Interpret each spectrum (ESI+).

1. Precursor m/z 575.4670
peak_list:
  57.0701: 4  # C4H9+
  67.0544: 9  # C5H7+
  71.0863: 4  # C5H11+
  81.0699: 7  # C6H9+
  83.0855: 4  # C6H11+
  95.0853: 5  # C7H11+
  104.1065: 4
  109.1017: 5  # C8H13+
  119.0878: 4
  121.1005: 4  # C9H13+
  123.1163: 6  # C9H15+
  125.0911: 4
  157.0840: 5
  171.1006: 6  # C9H15O3+
  175.1481: 4  # C13H19+
  185.1343: 5
  233.2245: 4
  261.2229: 4
  263.1989: 4  # C17H27O2+
  279.2323: 13  # C18H31O2+
  291.2330: 6
  307.2628: 4  # C20H35O2+
  403.3552: 10  # C27H47O2+
  413.3434: 5
  420.4297: 4
  423.3227: 4
  423.3538: 4
  431.3914: 6
  441.3747: 14
  459.3792: 11
  521.4370: 8
  539.4470: 17  # C36H59O3+
  540.4681: 4
  557.4547: 56  # C36H61O4+
  558.4577: 10
  575.4653: 100  # C36H63O5+ precursor
Result: Best ion formula, uncertain: C36H63O5+. Confidence 0.89.

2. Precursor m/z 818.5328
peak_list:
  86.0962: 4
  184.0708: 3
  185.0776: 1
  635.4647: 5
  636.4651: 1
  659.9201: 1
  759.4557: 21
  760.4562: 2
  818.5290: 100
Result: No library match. No formula scored well. Losses from the precursor: C3H9N to 759.4557. By mass alone: 86.0962 C5H12N+.

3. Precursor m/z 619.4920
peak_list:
  339.2486: 14  # C18H36NaO4+
  340.2538: 1
  619.4891: 100  # C36H68NaO6+ precursor
Result: Best ion formula, uncertain: C36H68NaO6+. Confidence 0.61.

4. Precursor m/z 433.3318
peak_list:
  43.0550: 15  # C3H7+
  57.0704: 62  # C4H9+
  71.0857: 100  # C5H11+
  85.1014: 67  # C6H13+
  87.1086: 2
  95.0858: 3
  99.1156: 7  # C7H15+
  125.0942: 2
  149.0228: 44  # C8H5O3+
  167.0305: 2
Result: Ion C27H45O4+, likely [M+H]+ of C27H44O4; structure open. Class: Benzene and substituted derivatives. Confidence 0.90.
Chance of each structure for C27H44O4 [M+H]+: CC(C)CCCCCCCOC(=O)c1ccccc1C(=O)OCCCCCCC(C)C (14%); 2-O-decyl 1-O-nonyl benzene-1,2-dicarboxylate, CCCCCCCCCCOC(=O)c1ccccc1C(=O)OCCCCCCCCC (9%); not listed (77%)

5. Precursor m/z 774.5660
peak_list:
  184.0727: 85  # C5H15NO4P+
  185.0760: 3
  756.5527: 100  # C42H79NO8P+
  757.5555: 14
Result: Ion C42H81NO9P+, likely [M+H]+ of C42H80NO9P; structure open. Confidence 0.79.

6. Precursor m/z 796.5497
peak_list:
  86.0968: 6  # C5H12N+
  95.0848: 1
  184.0727: 22  # C5H15NO4P+
  247.1635: 1
  265.2648: 1
  285.1848: 1
  310.3102: 1
  320.2497: 1
  493.3569: 1
  613.4784: 9  # C32H70O8P+
  737.4714: 23  # C41H70O9P+
  738.4766: 2
  738.9433: 1
  751.3564: 1
  778.5366: 21  # C44H77NO8P+
  779.5403: 4
  792.1946: 1
  796.5452: 100  # C44H79NO9P+ precursor
Result: Best ion formula, uncertain: C44H79NO9P+. Confidence 0.58.

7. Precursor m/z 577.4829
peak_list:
  57.0708: 8
  59.0494: 33  # C3H7O+
  69.0700: 9  # C5H9+
  81.0698: 9  # C6H9+
  95.0848: 5  # C7H11+
  97.1007: 8  # C7H13+
  109.1009: 10  # C8H13+
  111.0792: 6  # C7H11O+
  121.1007: 6  # C9H13+
  123.1171: 6  # C9H15+
  125.0958: 8  # C8H13O+
  135.1159: 5  # C10H15+
  151.1474: 5  # C11H19+
  155.1065: 4  # C9H15O2+
  171.1011: 8  # C9H15O3+
  231.1960: 5
  245.2258: 5  # C18H29+
  263.2356: 6  # C18H31O+
  265.2162: 10  # C17H29O2+
  277.2140: 4
  279.2302: 22  # C18H31O2+
  293.2437: 6
  307.2625: 5  # C20H35O2+
  389.3723: 5
  391.3556: 13  # C26H47O2+
  405.3721: 17  # C27H49O2+
  435.3402: 8
  449.3608: 8  # C28H49O4+
  463.3790: 6  # C29H51O4+
  477.3919: 6  # C30H53O4+
  513.4667: 4  # C35H61O2+
  523.4465: 11
  541.4587: 26  # C36H61O3+
  559.4709: 100  # C36H63O4+
  560.4749: 17
  577.4807: 44  # C36H65O5+ precursor
Result: Best ion formula, uncertain: C36H65O5+. The call may need more than this one scan. Confidence 0.65.

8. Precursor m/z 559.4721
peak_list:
  43.0548: 2  # C3H7+
  57.0695: 2  # C4H9+
  69.0698: 3  # C5H9+
  71.0852: 2  # C5H11+
  81.0703: 2  # C6H9+
  83.0856: 4  # C6H11+
  95.0859: 2  # C7H11+
  97.1001: 4  # C7H13+
  111.1178: 4
  121.1004: 2  # C9H13+
  137.0980: 2
  153.1270: 2  # C10H17O+
  161.1310: 4
  171.1155: 2  # C13H15+
  172.1082: 2
  175.1479: 2  # C13H19+
  249.1801: 2
  255.2058: 2
  280.2320: 2
  289.2125: 2
  291.2267: 2
  319.2671: 3
  389.1881: 2
  389.3443: 2
  407.3144: 2  # C25H43O4+
  411.3292: 2
  411.3492: 2
  417.3703: 3  # C28H49O2+
  421.3268: 2
  429.3646: 2
  475.3763: 3  # C30H51O4+
  505.4358: 4
  523.4505: 10  # C36H59O2+
  541.4580: 11  # C36H61O3+
  542.4542: 2
  559.4696: 100  # C36H63O4+ precursor
Result: Best ion formula, uncertain: C36H63O4+. Confidence 0.84.

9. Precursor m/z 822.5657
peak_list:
  86.0968: 2
  184.0729: 61  # C5H15NO4P+
  639.4938: 3
  763.4855: 7
  804.5535: 100  # C46H79NO8P+
  805.5559: 14
  822.5612: 61  # C46H81NO9P+ precursor
Result: Probably PC 38:6;O, C46H80NO9P, as [M+H]+. Confidence 0.82.

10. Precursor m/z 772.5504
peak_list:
  184.0726: 49  # C5H15NO4P+
  772.5479: 100  # C42H79NO9P+ precursor
Result: Probably PC 34:3;O, C42H78NO9P, as [M+H]+. Confidence 0.87.

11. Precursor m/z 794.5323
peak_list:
  86.0968: 5  # C5H12N+
  146.9798: 1
  184.0733: 1
  611.4611: 8
  612.4675: 1
  735.4551: 31  # C39H69NaO9P+
  736.4611: 4
  794.5295: 100  # C42H78NNaO9P+ precursor
Result: Probably PC 34:3;O, C42H78NO9P, as [M+Na]+. Confidence 0.80.

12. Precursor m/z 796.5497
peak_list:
  86.0966: 2
  184.0727: 61  # C5H15NO4P+
  737.4669: 2
  778.5342: 6  # C44H77NO8P+
  796.5463: 100  # C44H79NO9P+ precursor
Result: Probably PC 36:5;O, C44H78NO9P, as [M+H]+. Confidence 0.87.

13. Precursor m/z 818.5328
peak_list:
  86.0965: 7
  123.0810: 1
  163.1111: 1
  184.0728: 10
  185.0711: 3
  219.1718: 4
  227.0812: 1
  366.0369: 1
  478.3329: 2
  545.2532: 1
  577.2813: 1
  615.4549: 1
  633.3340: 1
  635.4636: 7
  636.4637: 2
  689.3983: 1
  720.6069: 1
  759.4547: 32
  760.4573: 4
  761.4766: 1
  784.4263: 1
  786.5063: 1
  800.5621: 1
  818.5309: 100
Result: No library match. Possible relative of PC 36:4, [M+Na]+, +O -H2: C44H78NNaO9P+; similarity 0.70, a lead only. No formula scored well. By mass alone: 86.0965 C5H12N+.

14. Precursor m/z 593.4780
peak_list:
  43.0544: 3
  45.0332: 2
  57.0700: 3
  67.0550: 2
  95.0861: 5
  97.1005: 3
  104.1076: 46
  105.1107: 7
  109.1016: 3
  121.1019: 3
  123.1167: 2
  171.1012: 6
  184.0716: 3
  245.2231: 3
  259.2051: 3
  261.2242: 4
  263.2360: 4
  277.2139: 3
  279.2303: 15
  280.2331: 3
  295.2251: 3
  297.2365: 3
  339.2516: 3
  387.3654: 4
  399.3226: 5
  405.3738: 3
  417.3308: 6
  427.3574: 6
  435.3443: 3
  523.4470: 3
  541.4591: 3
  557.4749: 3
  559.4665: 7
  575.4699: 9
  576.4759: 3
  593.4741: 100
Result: Best ion formula, uncertain: C36H65O6+.

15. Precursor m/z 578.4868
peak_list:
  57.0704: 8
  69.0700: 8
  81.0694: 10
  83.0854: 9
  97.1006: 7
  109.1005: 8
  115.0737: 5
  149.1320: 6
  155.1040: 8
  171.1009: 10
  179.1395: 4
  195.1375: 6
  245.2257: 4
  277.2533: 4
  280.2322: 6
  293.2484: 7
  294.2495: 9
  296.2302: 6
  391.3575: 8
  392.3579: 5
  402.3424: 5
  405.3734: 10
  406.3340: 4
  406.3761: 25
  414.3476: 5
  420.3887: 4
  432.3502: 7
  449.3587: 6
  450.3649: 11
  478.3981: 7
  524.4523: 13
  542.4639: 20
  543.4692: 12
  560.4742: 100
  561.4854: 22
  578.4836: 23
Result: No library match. No formula scored well. Losses from the precursor: H2O to 560.4742, 2 H2O to 542.4639. By mass alone: 149.1320 C11H17+, 109.1005 C8H13+, 97.1006 C7H13+, 83.0854 C6H11+, 81.0694 C6H9+, 69.0700 C5H9+, 57.0704 C4H9+.

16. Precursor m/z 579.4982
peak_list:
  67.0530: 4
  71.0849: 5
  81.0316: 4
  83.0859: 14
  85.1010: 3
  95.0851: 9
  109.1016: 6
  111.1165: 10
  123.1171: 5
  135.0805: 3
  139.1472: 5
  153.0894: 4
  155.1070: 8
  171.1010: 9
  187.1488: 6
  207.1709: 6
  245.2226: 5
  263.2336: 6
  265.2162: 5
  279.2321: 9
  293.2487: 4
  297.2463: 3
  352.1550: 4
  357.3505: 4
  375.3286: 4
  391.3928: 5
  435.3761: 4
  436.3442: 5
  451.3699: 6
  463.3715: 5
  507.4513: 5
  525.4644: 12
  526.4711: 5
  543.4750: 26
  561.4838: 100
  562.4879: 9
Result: Ion C36H67O5+, likely [M+H]+ of C36H66O5; structure open.

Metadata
Source: Homo sapiens
Instrument: 6545 Q-TOF LC/MS
Study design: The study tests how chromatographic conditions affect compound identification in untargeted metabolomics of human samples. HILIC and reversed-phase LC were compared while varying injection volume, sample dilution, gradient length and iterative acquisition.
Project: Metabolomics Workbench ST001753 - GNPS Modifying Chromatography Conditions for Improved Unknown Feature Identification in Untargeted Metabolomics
Keywords: GNPS
